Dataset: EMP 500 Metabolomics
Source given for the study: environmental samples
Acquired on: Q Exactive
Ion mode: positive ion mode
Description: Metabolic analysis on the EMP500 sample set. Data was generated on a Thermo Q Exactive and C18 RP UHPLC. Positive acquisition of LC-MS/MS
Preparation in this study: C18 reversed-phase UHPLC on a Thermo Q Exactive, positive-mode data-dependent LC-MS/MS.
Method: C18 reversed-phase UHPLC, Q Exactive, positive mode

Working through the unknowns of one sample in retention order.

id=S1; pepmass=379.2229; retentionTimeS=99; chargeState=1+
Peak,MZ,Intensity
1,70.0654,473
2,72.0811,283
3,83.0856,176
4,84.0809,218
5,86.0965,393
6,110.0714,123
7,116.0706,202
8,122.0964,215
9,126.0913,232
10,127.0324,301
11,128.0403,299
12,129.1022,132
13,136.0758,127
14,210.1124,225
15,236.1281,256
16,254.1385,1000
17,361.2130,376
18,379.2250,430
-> Candidate ion formulas, none certain: C20H31N2O5+ 0.64. If right, neutral C20H30N2O5, [M+H]+. Assuming C20H31N2O5+: fragment formulas: 361.2130 C20H29N2O4+, 254.1385 C13H20NO4+, 236.1281 C13H18NO3+, 210.1124 C11H16NO3+, 136.0758 C8H10NO+, 129.1022 C6H13N2O+, 126.0913 C7H12NO+, 122.0964 C8H12N+, 116.0706 C5H10NO2+, 86.0965 C5H12N+, 84.0809 C5H10N+, 83.0856 C6H11+, 72.0811 C4H10N+, 70.0654 C4H8N+. Precursor loses H2O to 361.2130.

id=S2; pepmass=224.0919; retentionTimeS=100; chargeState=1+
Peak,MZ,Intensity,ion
1,73.0286,82,C3H5O2+
2,89.0597,34,
3,105.0697,33,
4,107.0854,86,C8H11+
5,132.0807,70,C9H10N+
6,133.0646,30,
7,134.0964,45,C9H12N+
8,146.0599,176,C9H8NO+
9,160.0756,141,C10H10NO+
10,164.0705,34,
11,174.0389,35,
12,176.0706,38,C10H10NO2+
13,178.0861,224,C10H12NO2+
14,183.0439,91,
15,196.0966,879,C10H14NO3+
16,197.1004,54,
17,220.0280,58,
18,224.0917,1000,precursor
-> Ion C11H14NO4+, likely [M+H]+ of C11H13NO4; structure open. (p = 0.82)

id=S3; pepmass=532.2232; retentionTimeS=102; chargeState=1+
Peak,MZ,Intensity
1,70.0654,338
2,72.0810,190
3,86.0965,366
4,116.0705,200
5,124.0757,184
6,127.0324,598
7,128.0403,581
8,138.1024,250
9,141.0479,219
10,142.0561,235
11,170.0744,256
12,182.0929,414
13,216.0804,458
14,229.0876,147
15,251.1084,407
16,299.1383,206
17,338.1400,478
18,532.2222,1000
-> Candidate ion formulas, none certain: C28H35N3NaO4S+ 0.08. By mass alone: 138.1024 C7H12N3+, 124.0757 C7H10NO+, 116.0705 C5H10NO2+, 86.0965 C5H12N+, 72.0810 C4H10N+, 70.0654 C4H8N+.

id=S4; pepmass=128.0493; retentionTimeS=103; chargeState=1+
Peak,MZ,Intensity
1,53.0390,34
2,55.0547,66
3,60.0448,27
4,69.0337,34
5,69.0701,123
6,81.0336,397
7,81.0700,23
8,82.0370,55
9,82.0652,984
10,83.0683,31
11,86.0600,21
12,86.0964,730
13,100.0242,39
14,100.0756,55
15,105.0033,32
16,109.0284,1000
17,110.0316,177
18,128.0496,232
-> Tentative composition C9H6N+. Another ion of the same compound would help confirm this. Much of the strong signal is not assigned to this ion.

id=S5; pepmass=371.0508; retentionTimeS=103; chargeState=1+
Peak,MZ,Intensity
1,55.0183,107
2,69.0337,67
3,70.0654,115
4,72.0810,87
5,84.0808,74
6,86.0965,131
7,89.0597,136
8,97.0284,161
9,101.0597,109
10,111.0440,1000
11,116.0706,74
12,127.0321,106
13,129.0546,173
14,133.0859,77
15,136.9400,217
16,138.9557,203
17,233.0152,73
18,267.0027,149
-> Candidate ion formulas, none certain: C12H16N2NaO8S+ 0.32; C18H15N2O3S2+ 0.30. By mass alone: 133.0859 C6H13O3+, 129.0546 C6H9O3+, 116.0706 C5H10NO2+, 111.0440 C6H7O2+, 101.0597 C5H9O2+, 97.0284 C5H5O2+, 89.0597 C4H9O2+, 86.0965 C5H12N+, 84.0808 C5H10N+, 72.0810 C4H10N+, 70.0654 C4H8N+, 69.0337 C4H5O+, 55.0183 C3H3O+.

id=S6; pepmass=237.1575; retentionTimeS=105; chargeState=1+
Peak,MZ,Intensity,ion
1,70.0653,23,C4H8N+
2,72.0809,27,C4H10N+
3,73.0286,22,C3H5O2+
4,84.0809,40,C5H10N+
5,86.0965,78,C5H12N+
6,87.0441,44,C4H7O2+
7,111.0917,71,C6H11N2+
8,120.0807,72,C8H10N+
9,129.1020,36,C6H13N2O+
10,134.0962,24,C9H12N+
11,159.0915,37,
12,180.1017,22,
13,191.1047,35,C10H16NaO2+
14,193.1335,83,
15,210.0222,23,
16,219.1013,30,
17,220.0958,28,
18,237.1575,1000,precursor
-> Ion C11H22N2NaO2+, likely [M+Na]+ of C11H22N2O2; structure open. Another ion of the same compound would help confirm this. (p = 0.84)

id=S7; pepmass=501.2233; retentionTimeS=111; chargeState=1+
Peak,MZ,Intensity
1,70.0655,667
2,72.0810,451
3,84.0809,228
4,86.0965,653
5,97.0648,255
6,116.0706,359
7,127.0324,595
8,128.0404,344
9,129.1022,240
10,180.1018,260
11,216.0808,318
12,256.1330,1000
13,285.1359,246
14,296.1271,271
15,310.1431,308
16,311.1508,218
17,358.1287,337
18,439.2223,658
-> Candidate ion formulas, none certain: C27H37N2O3S2+ 0.10. By mass alone: 129.1022 C6H13N2O+, 116.0706 C5H10NO2+, 97.0648 C6H9O+, 86.0965 C5H12N+, 84.0809 C5H10N+, 72.0810 C4H10N+, 70.0655 C4H8N+.

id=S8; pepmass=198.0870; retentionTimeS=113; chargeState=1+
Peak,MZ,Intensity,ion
1,72.0810,21,
2,82.0288,80,C4H4NO+
3,125.0962,32,
4,139.0387,22,
5,139.0757,28,
6,153.0908,34,
7,166.0612,1000,C7H8N3O2+
8,167.0649,34,
9,180.0641,20,
10,180.1020,29,
11,198.0874,111,precursor
-> Ion C8H12N3O3+, likely [M+H]+ of C8H11N3O3; structure open. (p = 0.83)

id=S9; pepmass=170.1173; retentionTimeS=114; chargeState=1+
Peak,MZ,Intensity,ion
1,55.0547,52,C4H7+
2,67.0545,95,C5H7+
3,69.0701,95,C5H9+
4,82.0652,75,C5H8N+
5,85.0648,191,C5H9O+
6,93.0698,108,C7H9+
7,95.0855,446,C7H11+
8,96.0443,58,C5H6NO+
9,96.0807,53,C6H10N+
10,97.0648,123,C6H9O+
11,110.0600,477,C6H8NO+
12,110.0964,393,C7H12N+
13,113.0960,95,C7H13O+
14,127.1116,198,C8H15O+
15,138.0913,1000,C8H12NO+
16,139.0947,50,
17,140.1069,399,C8H14NO+
18,170.1175,630,precursor
-> Ion C9H16NO2+, likely [M+H]+ of C9H15NO2; structure open. (p = 0.84)

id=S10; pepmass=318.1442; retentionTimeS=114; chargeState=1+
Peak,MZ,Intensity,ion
1,70.0654,85,C4H8N+
2,72.0810,82,C4H10N+
3,86.0965,182,C5H12N+
4,120.0808,85,C8H10N+
5,128.0706,139,C6H10NO2+
6,130.0498,68,C5H8NO3+
7,151.0864,119,C8H11N2O+
8,157.1336,61,
9,158.1373,61,
10,244.1438,62,C14H18N3O+
11,258.1233,132,C14H16N3O2+
12,272.1389,1000,C15H18N3O2+
13,272.1649,140,
14,273.1429,69,
15,299.1747,94,
16,300.1324,184,
17,300.1595,303,
18,318.1431,148,precursor
-> Ion C16H20N3O4+, likely [M+H]+ of C16H19N3O4; structure open. (p = 0.75)

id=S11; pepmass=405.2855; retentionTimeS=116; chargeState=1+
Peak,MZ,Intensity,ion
1,70.0654,219,C4H8N+
2,72.0810,183,C4H10N+
3,84.0808,154,C5H10N+
4,86.0965,364,C5H12N+
5,89.0597,225,
6,107.0702,419,C4H11O3+
7,116.0705,146,C5H10NO2+
8,126.0913,105,C7H12NO+
9,127.0323,452,
10,128.0406,213,
11,168.1020,231,C9H14NO2+
12,180.1018,322,C10H14NO2+
13,195.1127,110,C10H15N2O2+
14,216.0804,180,C16H10N+
15,219.0765,391,C11H11N2O3+
16,280.2015,109,C15H26N3O2+
17,281.1122,205,
18,405.2861,1000,precursor
-> Tentative composition C22H37N4O3+. This scan alone may not settle the call. (p = 0.76)

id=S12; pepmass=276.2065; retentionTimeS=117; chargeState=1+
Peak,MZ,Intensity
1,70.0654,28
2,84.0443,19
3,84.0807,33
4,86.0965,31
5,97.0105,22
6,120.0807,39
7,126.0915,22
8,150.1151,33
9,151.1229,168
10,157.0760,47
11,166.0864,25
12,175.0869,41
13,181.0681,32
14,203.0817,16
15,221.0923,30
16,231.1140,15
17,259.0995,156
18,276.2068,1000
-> By mass alone: 151.1229 C9H15N2+, 126.0915 C7H12NO+, 120.0807 C8H10N+, 86.0965 C5H12N+, 84.0807 C5H10N+, 84.0443 C4H6NO+, 70.0654 C4H8N+.

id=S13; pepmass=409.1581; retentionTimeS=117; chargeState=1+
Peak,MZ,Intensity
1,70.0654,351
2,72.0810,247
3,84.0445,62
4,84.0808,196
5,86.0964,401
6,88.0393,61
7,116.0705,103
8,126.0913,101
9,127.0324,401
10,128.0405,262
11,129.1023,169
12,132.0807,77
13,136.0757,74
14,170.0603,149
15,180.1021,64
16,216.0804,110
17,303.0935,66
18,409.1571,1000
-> Candidate ion formulas, none certain: C23H25N2O3S+ 0.38. By mass alone: 136.0757 C8H10NO+, 132.0807 C9H10N+, 129.1023 C6H13N2O+, 126.0913 C7H12NO+, 116.0705 C5H10NO2+, 88.0393 C3H6NO2+, 86.0964 C5H12N+, 84.0808 C5H10N+, 84.0445 C4H6NO+, 72.0810 C4H10N+, 70.0654 C4H8N+.

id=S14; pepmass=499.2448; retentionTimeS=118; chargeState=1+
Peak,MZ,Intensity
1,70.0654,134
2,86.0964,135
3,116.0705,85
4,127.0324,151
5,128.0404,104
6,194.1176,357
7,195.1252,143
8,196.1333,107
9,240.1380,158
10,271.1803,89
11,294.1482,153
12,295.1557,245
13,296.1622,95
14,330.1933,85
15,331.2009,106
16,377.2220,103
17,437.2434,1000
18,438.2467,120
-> Candidate ion formulas, none certain: C28H39N2O2S2+ 0.13. By mass alone: 116.0705 C5H10NO2+, 86.0964 C5H12N+, 70.0654 C4H8N+.

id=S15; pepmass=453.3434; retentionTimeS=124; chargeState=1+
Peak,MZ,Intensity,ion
1,70.0654,266,C4H8N+
2,72.0810,157,C4H10N+
3,84.0809,121,C5H10N+
4,86.0964,173,C5H12N+
5,96.0808,147,C6H10N+
6,114.0913,465,C6H12NO+
7,116.0706,101,C5H10NO2+
8,126.0913,165,C7H12NO+
9,127.0324,286,
10,128.0404,187,
11,209.1649,408,C12H21N2O+
12,226.1918,121,C12H24N3O+
13,228.1591,124,C12H22NO3+
14,322.2485,398,C18H32N3O2+
15,327.1678,128,
16,329.1495,114,
17,435.3329,612,C24H43N4O3+
18,453.3434,1000,precursor
-> Tentative composition C24H45N4O4+. (p = 0.59)

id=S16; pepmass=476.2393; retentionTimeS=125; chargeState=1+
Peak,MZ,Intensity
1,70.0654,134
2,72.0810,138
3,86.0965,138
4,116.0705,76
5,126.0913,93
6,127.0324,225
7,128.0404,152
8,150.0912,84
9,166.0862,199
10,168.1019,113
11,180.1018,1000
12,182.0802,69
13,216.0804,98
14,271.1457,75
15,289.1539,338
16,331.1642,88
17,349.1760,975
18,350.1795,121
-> Candidate ion formulas, none certain: C25H38N3O2S2+ 0.12. By mass alone: 150.0912 C9H12NO+, 126.0913 C7H12NO+, 116.0705 C5H10NO2+, 86.0965 C5H12N+, 72.0810 C4H10N+, 70.0654 C4H8N+.

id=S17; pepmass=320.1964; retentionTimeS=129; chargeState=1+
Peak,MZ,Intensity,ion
1,55.0547,32,
2,83.0856,71,C6H11+
3,108.0807,51,C7H10N+
4,126.0913,99,C7H12NO+
5,129.0546,30,
6,134.0964,33,
7,136.0618,30,
8,160.0756,33,
9,168.1019,47,C9H14NO2+
10,177.1022,175,C10H13N2O+
11,178.0861,23,
12,195.1127,1000,C10H15N2O2+
13,196.1159,59,
14,204.1243,65,
15,228.1381,27,
16,302.1754,54,
17,303.1708,35,
18,320.1964,707,precursor
-> Tentative composition C17H26N3O3+. Another ion of the same compound would help confirm this. (p = 0.56)

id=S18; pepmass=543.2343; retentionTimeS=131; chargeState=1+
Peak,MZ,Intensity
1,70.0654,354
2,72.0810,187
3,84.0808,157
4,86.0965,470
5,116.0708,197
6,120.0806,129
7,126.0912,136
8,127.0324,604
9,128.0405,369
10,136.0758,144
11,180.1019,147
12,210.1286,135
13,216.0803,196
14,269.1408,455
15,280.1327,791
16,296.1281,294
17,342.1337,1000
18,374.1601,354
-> Candidate ion formulas, none certain: C29H39N2O4S2+ 0.27. By mass alone: 136.0758 C8H10NO+, 126.0912 C7H12NO+, 120.0806 C8H10N+, 116.0708 C5H10NO2+, 86.0965 C5H12N+, 84.0808 C5H10N+, 72.0810 C4H10N+, 70.0654 C4H8N+.

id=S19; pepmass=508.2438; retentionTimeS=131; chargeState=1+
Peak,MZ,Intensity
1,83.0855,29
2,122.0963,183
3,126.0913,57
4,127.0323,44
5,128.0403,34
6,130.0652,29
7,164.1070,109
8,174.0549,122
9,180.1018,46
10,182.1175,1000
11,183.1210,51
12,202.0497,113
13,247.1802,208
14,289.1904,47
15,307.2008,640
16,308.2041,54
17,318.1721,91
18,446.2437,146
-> By mass alone: 164.1070 C10H14NO+, 126.0913 C7H12NO+, 122.0963 C8H12N+.

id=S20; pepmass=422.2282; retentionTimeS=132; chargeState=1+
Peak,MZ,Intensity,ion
1,74.0603,257,C3H8NO+
2,83.0856,327,C6H11+
3,86.0965,224,C5H12N+
4,126.0912,631,C7H12NO+
5,127.0324,406,
6,128.0405,272,
7,150.0913,293,C9H12NO+
8,168.1019,812,C9H14NO2+
9,178.0860,220,C10H12NO2+
10,180.1018,335,C10H14NO2+
11,194.1046,257,C10H14N2O2+•
12,196.0968,226,C10H14NO3+
13,235.1079,337,C12H15N2O3+
14,275.1745,238,C16H23N2O2+
15,297.1441,276,C14H21N2O5+
16,303.1695,386,C17H23N2O3+
17,321.1803,548,C17H25N2O4+
18,422.2282,1000,precursor
-> Tentative composition C21H32N3O6+. (p = 0.57)

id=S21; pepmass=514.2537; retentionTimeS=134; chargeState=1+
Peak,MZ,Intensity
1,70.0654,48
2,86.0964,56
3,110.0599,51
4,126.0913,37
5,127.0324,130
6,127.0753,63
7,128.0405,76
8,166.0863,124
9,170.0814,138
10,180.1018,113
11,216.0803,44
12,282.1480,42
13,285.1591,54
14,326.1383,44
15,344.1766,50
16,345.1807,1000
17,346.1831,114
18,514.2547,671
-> By mass alone: 170.0814 C8H12NO3+, 127.0753 C7H11O2+, 110.0599 C6H8NO+, 86.0964 C5H12N+.

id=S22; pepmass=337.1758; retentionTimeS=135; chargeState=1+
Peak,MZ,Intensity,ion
1,124.0757,110,C7H10NO+
2,126.0913,35,
3,136.0756,114,C8H10NO+
4,148.0756,37,
5,150.0912,21,
6,152.0705,29,
7,154.0862,27,
8,164.0706,1000,C9H10NO2+
9,165.0741,52,
10,166.0862,59,C9H12NO2+
11,168.0477,54,
12,168.1017,21,
13,182.0812,825,C9H12NO3+
14,183.0845,45,
15,194.0810,32,
-> Ion C17H25N2O5+, likely [M+H]+ of C17H24N2O5; structure open. This scan alone may not settle the call. (p = 0.75)

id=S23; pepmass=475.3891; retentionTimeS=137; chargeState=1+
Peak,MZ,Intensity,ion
1,55.0547,181,C4H7+
2,69.0702,182,C5H9+
3,70.0654,247,C4H8N+
4,72.0810,756,C4H10N+
5,83.0856,219,C6H11+
6,84.0808,124,C5H10N+
7,86.0964,261,C5H12N+
8,116.0706,156,C5H10NO2+
9,124.0759,115,C7H10NO+
10,126.0913,383,C7H12NO+
11,127.0324,873,
12,128.0405,480,
13,140.1433,1000,C9H18N+
14,141.0480,115,
15,166.0862,121,C9H12NO2+
16,168.1019,123,C9H14NO2+
17,180.1021,306,C10H14NO2+
18,216.0805,221,
-> Tentative composition C29H51N2O3+. (p = 0.59)

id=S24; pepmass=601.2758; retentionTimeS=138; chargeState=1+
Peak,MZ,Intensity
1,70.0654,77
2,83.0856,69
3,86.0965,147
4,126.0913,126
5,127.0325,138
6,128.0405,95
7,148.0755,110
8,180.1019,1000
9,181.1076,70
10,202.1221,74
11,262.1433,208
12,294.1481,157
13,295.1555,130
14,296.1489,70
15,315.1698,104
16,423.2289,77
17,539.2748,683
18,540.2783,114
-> By mass alone: 126.0913 C7H12NO+, 86.0965 C5H12N+, 83.0856 C6H11+, 70.0654 C4H8N+.

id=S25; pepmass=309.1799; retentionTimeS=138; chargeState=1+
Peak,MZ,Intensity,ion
1,55.0547,167,C4H7+
2,83.0856,351,C6H11+
3,126.0912,1000,C7H12NO+
4,127.0946,30,
5,138.0912,43,C8H12NO+
6,166.0862,363,C9H12NO2+
7,184.0966,45,C9H14NO3+
8,291.1696,418,C16H23N2O3+
9,292.1727,31,
10,309.1801,53,precursor
-> Tentative composition C16H25N2O4+. This scan alone may not settle the call. (p = 0.86)
